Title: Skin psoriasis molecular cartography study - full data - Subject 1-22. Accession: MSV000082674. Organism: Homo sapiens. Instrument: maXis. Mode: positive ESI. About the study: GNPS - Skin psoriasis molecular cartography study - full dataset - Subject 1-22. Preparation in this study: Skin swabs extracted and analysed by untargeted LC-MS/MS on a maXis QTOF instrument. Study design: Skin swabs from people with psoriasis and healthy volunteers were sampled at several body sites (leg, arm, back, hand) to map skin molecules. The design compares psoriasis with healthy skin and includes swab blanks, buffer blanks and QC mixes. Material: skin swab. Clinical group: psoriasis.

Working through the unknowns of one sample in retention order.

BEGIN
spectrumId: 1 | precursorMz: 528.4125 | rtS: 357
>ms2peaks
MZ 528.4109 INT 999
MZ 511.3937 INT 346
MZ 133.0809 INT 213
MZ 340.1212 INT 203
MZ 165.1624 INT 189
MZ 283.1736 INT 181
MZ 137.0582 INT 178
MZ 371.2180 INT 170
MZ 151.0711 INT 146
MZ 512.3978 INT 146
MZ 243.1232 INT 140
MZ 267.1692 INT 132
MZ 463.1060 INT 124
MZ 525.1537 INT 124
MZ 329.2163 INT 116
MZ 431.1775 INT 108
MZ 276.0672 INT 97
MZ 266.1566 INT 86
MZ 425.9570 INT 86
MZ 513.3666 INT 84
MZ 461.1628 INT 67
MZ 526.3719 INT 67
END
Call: Best ion formula, uncertain: C26H58NO9+. This scan alone may not settle the call.

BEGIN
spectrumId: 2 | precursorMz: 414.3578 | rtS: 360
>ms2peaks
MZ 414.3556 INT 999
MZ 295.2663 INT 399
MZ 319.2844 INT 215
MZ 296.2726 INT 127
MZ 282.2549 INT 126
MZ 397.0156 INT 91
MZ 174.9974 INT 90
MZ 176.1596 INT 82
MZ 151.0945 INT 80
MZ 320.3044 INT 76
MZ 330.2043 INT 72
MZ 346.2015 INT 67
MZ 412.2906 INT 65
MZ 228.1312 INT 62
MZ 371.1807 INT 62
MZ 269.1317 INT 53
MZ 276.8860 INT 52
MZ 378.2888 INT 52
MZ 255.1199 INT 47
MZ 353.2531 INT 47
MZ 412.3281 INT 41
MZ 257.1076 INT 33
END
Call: Best ion formula, uncertain: C24H48NO4+.

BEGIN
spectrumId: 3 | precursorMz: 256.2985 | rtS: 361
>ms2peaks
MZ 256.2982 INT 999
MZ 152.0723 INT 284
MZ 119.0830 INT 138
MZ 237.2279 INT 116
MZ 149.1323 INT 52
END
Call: Best ion formula, uncertain: C17H38N+.
